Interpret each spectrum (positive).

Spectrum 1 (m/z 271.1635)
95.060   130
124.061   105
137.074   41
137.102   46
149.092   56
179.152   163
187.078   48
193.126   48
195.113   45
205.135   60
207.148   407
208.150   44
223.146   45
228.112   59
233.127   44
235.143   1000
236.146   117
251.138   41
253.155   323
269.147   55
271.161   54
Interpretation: Neutral losses: 2 H2O to 235.143. By mass alone: 149.092 C5H13N2O3+, 95.060 C5H7N2+. Retention time: 144 s.

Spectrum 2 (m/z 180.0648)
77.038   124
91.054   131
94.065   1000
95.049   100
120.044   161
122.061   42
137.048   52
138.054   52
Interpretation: Neutral losses: C2H4O2 to 120.044, C3H2O3 to 94.065. Tentatively 4-Acetamidobenzoic acid, CC(=O)Nc1ccc(C(=O)O)cc1 (C9H9NO3, [M+H]+). Confidence 0.69. Retention time: 160 s.
Possible structures for C9H9NO3 [M+H]+ (probability): 4-Acetamidobenzoic acid, CC(=O)Nc1ccc(C(=O)O)cc1 69%; not listed 31%

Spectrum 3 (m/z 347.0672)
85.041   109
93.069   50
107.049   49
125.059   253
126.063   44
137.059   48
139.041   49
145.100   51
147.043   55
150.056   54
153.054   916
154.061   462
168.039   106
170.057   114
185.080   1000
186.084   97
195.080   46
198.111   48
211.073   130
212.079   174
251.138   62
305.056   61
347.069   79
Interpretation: By mass alone: 153.054 C8H9O3+, 145.100 C11H13+. Retention time: 160 s.

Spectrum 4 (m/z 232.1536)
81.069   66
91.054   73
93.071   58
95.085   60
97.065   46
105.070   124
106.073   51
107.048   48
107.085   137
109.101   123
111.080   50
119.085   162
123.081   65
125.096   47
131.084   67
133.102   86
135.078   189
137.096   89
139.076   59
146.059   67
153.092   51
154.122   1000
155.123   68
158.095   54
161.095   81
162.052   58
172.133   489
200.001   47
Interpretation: Neutral losses: C2H4O2 to 172.133. Main product ions: 172.133 C9H18NO2+, 154.122 C9H16NO+, 119.085 C9H11+, 109.101 C8H13+, 107.085 C8H11+, 105.070 C8H9+. Tentative composition C11H22NO4+. Confidence 0.86. Retention time: 166 s.

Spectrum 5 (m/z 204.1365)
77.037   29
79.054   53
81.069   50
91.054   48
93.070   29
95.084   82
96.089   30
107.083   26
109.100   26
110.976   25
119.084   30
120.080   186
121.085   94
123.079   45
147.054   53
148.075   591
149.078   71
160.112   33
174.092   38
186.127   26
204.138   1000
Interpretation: C13H18NO+; most likely C13H17NO as [M+H]+. No structure assigned. Confidence 0.84. Retention time: 176 s.

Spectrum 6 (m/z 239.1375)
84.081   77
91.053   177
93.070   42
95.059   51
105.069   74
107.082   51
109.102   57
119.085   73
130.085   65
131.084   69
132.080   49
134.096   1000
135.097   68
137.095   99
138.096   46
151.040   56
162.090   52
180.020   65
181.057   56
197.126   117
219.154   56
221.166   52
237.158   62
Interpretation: Neutral losses: C2H2O to 197.126. Tentative composition C12H19N2O3+. This scan alone may not settle the call. Confidence 0.54. Retention time: 178 s.

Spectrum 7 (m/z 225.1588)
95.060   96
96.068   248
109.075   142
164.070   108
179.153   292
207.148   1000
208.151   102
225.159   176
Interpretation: Neutral losses: H2O to 207.148, CH2O2 to 179.153. Main product ions: 207.148 C12H19N2O+, 179.153 C11H19N2+, 109.075 C6H9N2+. Tentatively 8-(1-methylimidazol-2-yl)octanoic acid, Cn1ccnc1CCCCCCCC(=O)O (C12H20N2O2, [M+H]+). Confidence 0.50. Retention time: 180 s.
Possible structures for C12H20N2O2 [M+H]+ (probability): 8-(1-methylimidazol-2-yl)octanoic acid, Cn1ccnc1CCCCCCCC(=O)O 50%; not listed 50%

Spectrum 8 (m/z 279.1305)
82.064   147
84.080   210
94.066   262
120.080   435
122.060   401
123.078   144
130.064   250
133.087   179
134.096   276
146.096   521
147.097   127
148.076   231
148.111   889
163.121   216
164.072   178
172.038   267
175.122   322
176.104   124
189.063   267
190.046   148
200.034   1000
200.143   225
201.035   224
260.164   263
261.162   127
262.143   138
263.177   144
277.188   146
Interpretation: By mass alone: 148.111 C10H14N+, 134.096 C9H12N+, 122.060 C7H8NO+, 120.080 C8H10N+, 84.080 C5H10N+. Retention time: 181 s.

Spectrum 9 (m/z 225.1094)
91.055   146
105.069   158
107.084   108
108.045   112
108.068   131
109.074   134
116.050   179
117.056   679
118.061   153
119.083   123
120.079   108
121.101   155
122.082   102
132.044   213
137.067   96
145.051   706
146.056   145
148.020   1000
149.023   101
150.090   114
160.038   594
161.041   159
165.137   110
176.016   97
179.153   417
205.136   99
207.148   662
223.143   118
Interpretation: By mass alone: 150.090 C9H12NO+. Retention time: 187 s.

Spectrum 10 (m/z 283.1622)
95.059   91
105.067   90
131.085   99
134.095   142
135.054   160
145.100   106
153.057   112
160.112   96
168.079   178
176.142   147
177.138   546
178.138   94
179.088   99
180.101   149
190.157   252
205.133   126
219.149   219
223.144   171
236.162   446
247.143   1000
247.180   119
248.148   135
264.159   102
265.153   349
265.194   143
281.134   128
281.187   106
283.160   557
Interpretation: Not annotated. Retention time: 193 s.

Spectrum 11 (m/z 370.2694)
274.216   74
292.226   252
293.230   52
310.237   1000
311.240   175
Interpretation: Formula candidates: C19H36N3O4+, score 0.21. Retention time: 195 s.

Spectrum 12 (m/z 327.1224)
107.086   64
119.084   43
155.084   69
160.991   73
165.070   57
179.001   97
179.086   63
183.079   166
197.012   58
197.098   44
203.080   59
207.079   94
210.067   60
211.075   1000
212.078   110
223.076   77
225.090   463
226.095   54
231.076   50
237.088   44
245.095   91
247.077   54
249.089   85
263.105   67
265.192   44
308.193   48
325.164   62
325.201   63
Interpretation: C19H19O5+; most likely C19H18O5 as [M+H]+. No structure assigned. Confidence 0.84. Retention time: 197 s.
Possible structures for C19H18O5 [M+H]+ (probability): O=C1CCc2ccc(O)c(c2)-c2cc(ccc2O)CCC(=O)C1O 11%; not listed 89%

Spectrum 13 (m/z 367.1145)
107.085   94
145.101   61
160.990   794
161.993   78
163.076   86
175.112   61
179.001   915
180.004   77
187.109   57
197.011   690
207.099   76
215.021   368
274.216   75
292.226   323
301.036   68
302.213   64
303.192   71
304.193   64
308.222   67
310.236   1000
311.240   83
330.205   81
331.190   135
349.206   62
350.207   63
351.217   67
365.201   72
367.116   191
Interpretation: The ion is C19H20NaO6+. Another ion of the same compound would help confirm this. Much of the strong signal is not assigned to this ion. Retention time: 198 s.

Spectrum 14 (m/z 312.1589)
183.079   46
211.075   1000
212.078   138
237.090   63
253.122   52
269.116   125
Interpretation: Formula candidates: C19H22NO3+, score 0.72. Top candidate: [M+H]+ of C19H21NO3. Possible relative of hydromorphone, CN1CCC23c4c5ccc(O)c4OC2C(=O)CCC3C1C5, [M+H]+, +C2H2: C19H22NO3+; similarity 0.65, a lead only. Retention time: 199 s.

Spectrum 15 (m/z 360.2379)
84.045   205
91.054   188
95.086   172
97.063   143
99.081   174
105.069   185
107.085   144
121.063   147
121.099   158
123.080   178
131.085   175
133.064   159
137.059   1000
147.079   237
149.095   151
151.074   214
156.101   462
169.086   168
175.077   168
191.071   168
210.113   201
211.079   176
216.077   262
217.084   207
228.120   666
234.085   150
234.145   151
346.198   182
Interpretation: Tentative composition C18H34NO6+. The call may need more than this one scan. Confidence 0.59. Retention time: 200 s.

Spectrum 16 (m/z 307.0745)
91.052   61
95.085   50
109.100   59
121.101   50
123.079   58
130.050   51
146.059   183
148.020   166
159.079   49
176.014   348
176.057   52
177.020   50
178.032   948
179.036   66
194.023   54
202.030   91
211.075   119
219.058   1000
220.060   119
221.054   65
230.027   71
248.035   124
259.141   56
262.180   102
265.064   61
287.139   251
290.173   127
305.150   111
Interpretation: Neutral losses: C5H7NO3 to 178.032. By mass alone: 130.050 C5H8NO3+. Retention time: 201 s.

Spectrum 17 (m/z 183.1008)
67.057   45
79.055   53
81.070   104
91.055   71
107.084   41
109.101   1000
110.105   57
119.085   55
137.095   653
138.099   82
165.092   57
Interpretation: Neutral losses: CH2O2 to 137.095, C2H2O3 to 109.101. Tentative composition C10H15O3+. The call may need more than this one scan. Confidence 0.75. Retention time: 203 s.

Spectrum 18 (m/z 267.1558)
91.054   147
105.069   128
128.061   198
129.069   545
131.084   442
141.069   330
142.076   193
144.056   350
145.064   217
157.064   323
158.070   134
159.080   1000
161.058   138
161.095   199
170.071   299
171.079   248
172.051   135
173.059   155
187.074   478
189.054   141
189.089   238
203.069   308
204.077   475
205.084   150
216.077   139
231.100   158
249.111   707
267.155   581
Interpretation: The ion is C13H24NaO4+. Another ion of the same compound would help confirm this. Retention time: 209 s.

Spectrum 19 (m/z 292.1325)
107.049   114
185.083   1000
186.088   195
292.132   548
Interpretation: C19H18NO2+; most likely C19H17NO2 as [M+H]+. No structure assigned. Confidence 0.77. Retention time: 211 s.

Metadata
Source: Mus musculus
MS platform: maXis
Preparation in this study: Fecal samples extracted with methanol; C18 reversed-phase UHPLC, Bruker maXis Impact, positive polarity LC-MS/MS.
Material: feces
Extract: methanol
Method: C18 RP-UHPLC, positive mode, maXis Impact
Title: SEED Mouse Fecal
Repository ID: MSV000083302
